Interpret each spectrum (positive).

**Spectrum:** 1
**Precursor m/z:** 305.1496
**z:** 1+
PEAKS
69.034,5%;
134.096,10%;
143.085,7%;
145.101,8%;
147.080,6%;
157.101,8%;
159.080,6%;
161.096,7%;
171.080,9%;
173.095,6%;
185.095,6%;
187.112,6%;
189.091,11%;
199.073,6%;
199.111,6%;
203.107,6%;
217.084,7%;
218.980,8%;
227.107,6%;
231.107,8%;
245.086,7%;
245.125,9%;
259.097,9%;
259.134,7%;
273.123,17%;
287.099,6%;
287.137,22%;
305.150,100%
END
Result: Tentative composition C16H21N2O4+. Possibly formed in the source. RT = 3.1 min.
Assigned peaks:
305.150: C16H21N2O4+ precursor
273.123: C15H17N2O3+ loss of CH4O
259.097: C15H15O4+ loss of CH6N2
227.107: C15H15O2+ loss of CH6N2O2
203.107: C13H15O2+
189.091: C12H13O2+
187.112: C13H15O+
171.080: C12H11O+
161.096: C11H13O+
157.101: C12H13+
147.080: C10H11O+
145.101: C11H13+
143.085: C11H11+
134.096: C9H12N+
69.034: C4H5O+

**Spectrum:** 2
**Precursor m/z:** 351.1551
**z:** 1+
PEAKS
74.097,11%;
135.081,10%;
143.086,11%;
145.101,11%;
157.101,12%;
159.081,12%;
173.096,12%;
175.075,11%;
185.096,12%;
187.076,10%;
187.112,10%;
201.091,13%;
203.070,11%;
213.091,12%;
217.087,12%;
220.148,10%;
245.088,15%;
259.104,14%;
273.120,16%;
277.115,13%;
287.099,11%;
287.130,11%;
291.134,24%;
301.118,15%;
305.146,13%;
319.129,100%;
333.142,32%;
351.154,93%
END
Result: Tentative composition C17H23N2O6+. This scan alone may not settle the call. RT = 3.0 min.
Assigned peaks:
351.154: C17H23N2O6+ precursor
319.129: C16H19N2O5+ loss of CH4O
291.134: C15H19N2O4+ loss of C2H4O2
217.087: C13H13O3+
213.091: C14H13O2+
203.070: C12H11O3+
201.091: C13H13O2+
187.112: C13H15O+
187.076: C12H11O2+
185.096: C13H13O+
175.075: C11H11O2+
173.096: C12H13O+
159.081: C11H11O+
157.101: C12H13+
145.101: C11H13+
143.086: C11H11+
135.081: C9H11O+
74.097: C4H12N+

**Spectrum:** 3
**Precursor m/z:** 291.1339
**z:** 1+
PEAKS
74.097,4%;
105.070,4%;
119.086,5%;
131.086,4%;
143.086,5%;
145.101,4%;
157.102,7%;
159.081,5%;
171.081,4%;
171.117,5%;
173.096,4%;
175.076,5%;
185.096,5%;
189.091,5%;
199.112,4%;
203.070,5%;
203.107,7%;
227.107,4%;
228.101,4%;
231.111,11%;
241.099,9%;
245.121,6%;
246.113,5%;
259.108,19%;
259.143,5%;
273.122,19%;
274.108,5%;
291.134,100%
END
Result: Composition C15H19N2O4+; not identified further. RT = 3.0 min.
Assigned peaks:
291.134: C15H19N2O4+ precursor
274.108: C15H16NO4+ loss of NH3
259.108: C14H15N2O3+ loss of CH4O
246.113: C14H16NO3+ loss of CH3NO
228.101: C14H14NO2+ loss of CH5NO2
203.107: C13H15O2+ loss of C2H4N2O2
203.070: C12H11O3+ loss of C3H8N2O
199.112: C14H15O+ loss of CH4N2O3
189.091: C12H13O2+
185.096: C13H13O+
175.076: C11H11O2+
173.096: C12H13O+
171.117: C13H15+
171.081: C12H11O+
159.081: C11H11O+
157.102: C12H13+
145.101: C11H13+
143.086: C11H11+
131.086: C10H11+
119.086: C9H11+
105.070: C8H9+
74.097: C4H12N+

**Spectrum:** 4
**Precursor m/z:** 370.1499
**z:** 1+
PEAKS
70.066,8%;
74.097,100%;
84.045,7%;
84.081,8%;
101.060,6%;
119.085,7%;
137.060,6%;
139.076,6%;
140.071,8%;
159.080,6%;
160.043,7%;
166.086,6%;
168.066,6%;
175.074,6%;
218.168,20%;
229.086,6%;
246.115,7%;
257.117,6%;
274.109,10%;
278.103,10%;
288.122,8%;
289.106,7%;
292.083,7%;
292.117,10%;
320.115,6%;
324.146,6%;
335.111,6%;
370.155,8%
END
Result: Tentative composition C17H24NO8+. RT = 3.0 min.
Assigned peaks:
278.103: C14H16NO5+ loss of C3H8O3
257.117: C16H17O3+
229.086: C14H13O3+
168.066: C8H10NO3+
166.086: C9H12NO2+
140.071: C7H10NO2+
139.076: C8H11O2+
137.060: C8H9O2+
119.085: C9H11+
101.060: C5H9O2+
84.081: C5H10N+
84.045: C4H6NO+
74.097: C4H12N+
70.066: C4H8N+

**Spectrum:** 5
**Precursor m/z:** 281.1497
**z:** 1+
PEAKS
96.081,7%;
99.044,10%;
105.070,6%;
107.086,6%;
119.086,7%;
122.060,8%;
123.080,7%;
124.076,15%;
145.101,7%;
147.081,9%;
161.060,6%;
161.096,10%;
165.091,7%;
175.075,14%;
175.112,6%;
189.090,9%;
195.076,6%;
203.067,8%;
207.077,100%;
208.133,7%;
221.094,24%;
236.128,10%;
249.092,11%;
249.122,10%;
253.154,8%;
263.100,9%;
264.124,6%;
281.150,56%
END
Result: Tentative composition C14H21N2O4+. RT = 3.0 min.
Assigned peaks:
281.150: C14H21N2O4+ precursor
264.124: C14H18NO4+ loss of NH3
253.154: C13H21N2O3+ loss of CO
208.133: C12H18NO2+ loss of C2H3NO2
207.077: C10H11N2O3+ loss of C4H10O
195.076: C9H11N2O3+ loss of C5H10O
175.112: C12H15O+
175.075: C11H11O2+
165.091: C10H13O2+
161.096: C11H13O+
161.060: C10H9O2+
147.081: C10H11O+
145.101: C11H13+
124.076: C7H10NO+
123.080: C8H11O+
122.060: C7H8NO+
119.086: C9H11+
107.086: C8H11+
105.070: C8H9+
99.044: C5H7O2+
96.081: C6H10N+

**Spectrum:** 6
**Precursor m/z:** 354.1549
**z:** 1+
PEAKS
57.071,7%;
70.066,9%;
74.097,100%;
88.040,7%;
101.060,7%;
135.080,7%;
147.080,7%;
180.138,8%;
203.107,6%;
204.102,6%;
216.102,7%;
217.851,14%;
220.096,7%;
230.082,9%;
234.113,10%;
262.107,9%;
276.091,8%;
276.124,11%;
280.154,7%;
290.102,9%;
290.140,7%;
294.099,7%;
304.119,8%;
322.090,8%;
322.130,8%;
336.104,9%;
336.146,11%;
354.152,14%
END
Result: Tentative composition C17H24NO7+. RT = 3.0 min.
Assigned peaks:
354.152: C17H24NO7+ precursor
304.119: C16H18NO5+ loss of CH6O2
290.140: C16H20NO4+ loss of CH2O2 + H2O
290.102: C15H16NO5+ loss of C2H8O2
280.154: C15H22NO4+ loss of C2H2O3
276.124: C15H18NO4+ loss of C2H6O3
262.107: C14H16NO4+ loss of C3H8O3
234.113: C13H16NO3+
216.102: C13H14NO2+
204.102: C12H14NO2+
203.107: C13H15O2+
180.138: C11H18NO+
147.080: C10H11O+
135.080: C9H11O+
101.060: C5H9O2+
88.040: C3H6NO2+
74.097: C4H12N+
70.066: C4H8N+
57.071: C4H9+

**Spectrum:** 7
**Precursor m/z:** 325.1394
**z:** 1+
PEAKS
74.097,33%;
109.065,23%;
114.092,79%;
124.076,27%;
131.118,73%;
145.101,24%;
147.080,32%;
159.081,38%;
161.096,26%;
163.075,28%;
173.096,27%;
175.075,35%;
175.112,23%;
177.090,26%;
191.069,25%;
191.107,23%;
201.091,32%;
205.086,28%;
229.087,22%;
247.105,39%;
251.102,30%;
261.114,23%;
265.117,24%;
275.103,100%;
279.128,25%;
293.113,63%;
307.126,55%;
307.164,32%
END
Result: C15H21N2O6+; most likely C15H20N2O6 as [M+H]+. No structure assigned. This scan alone may not settle the call. RT = 3.0 min.
Assigned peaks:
293.113: C14H17N2O5+ loss of CH4O
275.103: C14H15N2O4+ loss of CH6O2
229.087: C14H13O3+ loss of CH8N2O3
205.086: C12H13O3+
201.091: C13H13O2+
191.107: C12H15O2+
177.090: C11H13O2+
175.112: C12H15O+
175.075: C11H11O2+
173.096: C12H13O+
163.075: C10H11O2+
161.096: C11H13O+
159.081: C11H11O+
147.080: C10H11O+
145.101: C11H13+
131.118: C6H15N2O+
124.076: C7H10NO+
114.092: C6H12NO+
109.065: C7H9O+
74.097: C4H12N+

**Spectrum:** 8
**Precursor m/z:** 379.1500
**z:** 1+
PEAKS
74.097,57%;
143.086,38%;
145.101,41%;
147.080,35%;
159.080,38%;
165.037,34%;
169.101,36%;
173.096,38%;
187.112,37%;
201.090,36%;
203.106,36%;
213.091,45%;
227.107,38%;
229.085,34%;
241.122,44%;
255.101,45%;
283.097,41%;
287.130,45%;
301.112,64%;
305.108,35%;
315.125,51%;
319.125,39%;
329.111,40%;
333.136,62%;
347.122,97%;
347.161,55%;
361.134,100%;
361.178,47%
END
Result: Tentative composition C18H23N2O7+. RT = 3.0 min

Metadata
Source given for the study: environmental samples
MS platform: Q Exactive HF
Preparation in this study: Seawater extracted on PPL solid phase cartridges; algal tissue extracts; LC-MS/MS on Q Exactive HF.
Study design: Non-targeted LC-MS/MS of dissolved organic matter from kelp forest seawater (solid phase extracts) and of algal extracts from two sites. Water was sampled at benthos and mid-water positions along a series of numbered positions.
Material: seawater dissolved organic matter
Extract: PPL solid phase extraction
Water position: Mid_water
Setting: kelp forest site 1
Study: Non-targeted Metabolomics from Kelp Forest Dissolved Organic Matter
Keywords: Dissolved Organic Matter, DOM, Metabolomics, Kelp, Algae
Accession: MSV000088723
